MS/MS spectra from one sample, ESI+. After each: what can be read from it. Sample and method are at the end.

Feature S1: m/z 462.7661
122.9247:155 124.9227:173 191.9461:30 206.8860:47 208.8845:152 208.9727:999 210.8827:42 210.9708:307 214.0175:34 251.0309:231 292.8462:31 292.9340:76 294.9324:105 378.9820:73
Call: Reads as inorganic or metal-containing ion. Estimated probability 0.80. The spectrum may be mixed. RT 75 s. Energy setting: 40.

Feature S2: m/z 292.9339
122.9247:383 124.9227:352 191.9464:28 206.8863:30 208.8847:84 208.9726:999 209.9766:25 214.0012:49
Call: Reads as inorganic or metal-containing ion. Estimated probability 0.80. The spectrum may be mixed. RT 75 s. Energy setting: 40.

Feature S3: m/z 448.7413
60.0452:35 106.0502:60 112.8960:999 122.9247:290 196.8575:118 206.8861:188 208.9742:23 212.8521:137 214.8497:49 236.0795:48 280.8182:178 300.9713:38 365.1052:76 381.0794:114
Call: Reads as inorganic or metal-containing ion. Estimated probability 0.80. RT 75 s. Energy setting: 40.

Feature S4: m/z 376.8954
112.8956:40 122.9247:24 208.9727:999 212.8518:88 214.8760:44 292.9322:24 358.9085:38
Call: Reads as inorganic or metal-containing ion. Estimated probability 0.80. RT 76 s. Energy setting: 40.

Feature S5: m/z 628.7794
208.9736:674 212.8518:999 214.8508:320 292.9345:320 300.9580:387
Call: Reads as inorganic or metal-containing ion. Estimated probability 0.80. RT 75 s. Energy setting: 40.

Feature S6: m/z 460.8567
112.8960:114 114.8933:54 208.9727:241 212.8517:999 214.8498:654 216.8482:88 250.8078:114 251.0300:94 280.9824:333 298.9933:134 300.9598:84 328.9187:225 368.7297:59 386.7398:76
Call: Reads as inorganic or metal-containing ion. Estimated probability 0.80. The spectrum may be mixed. RT 76 s. Energy setting: 40.

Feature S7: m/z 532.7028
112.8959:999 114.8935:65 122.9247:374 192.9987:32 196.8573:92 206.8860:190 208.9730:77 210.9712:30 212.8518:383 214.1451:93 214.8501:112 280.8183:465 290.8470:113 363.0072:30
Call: Reads as inorganic or metal-containing ion. Estimated probability 0.80. RT 75 s. Energy setting: 40.

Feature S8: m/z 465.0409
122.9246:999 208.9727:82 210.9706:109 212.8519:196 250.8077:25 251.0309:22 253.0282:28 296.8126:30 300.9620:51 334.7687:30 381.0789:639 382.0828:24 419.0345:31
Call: Reads as inorganic or metal-containing ion. Estimated probability 0.80. RT 75 s. Energy setting: 40.

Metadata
Sample origin: Triticum aestivum
Acquired on: Thermo Q Exactive HF-X Orbitrap
Strain: Zhoumai 22
Method: positive polarity, C18
Material: grain
Extract: 80% methanol
This injection: cultivar: ZM22; chromatography: Reversed phase; Thermo Hypersil GOLD C18 (100 x 2.1mm, 1.9um)
Study: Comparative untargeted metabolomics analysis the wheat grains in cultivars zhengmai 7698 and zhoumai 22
